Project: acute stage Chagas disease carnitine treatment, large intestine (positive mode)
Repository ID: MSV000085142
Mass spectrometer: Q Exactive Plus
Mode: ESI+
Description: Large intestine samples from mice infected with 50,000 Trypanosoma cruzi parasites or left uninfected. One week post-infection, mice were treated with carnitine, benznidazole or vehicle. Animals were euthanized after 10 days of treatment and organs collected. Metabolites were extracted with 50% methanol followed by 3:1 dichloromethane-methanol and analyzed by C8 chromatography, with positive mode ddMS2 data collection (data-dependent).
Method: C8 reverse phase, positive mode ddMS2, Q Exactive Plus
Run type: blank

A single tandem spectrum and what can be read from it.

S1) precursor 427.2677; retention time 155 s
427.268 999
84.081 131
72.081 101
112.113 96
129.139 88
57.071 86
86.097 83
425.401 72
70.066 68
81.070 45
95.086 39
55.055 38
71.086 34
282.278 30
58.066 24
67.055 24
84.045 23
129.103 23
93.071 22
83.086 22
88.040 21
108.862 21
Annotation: By mass alone: 129.139 C7H17N2+, 129.103 C6H13N2O+, 112.113 C7H14N+, 95.086 C7H11+, 93.071 C7H9+, 88.040 C3H6NO2+, 86.097 C5H12N+, 84.081 C5H10N+, 84.045 C4H6NO+, 81.070 C6H9+, 72.081 C4H10N+, 71.086 C5H11+, 70.066 C4H8N+, 67.055 C5H7+, 57.071 C4H9+. No formula scored well. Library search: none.
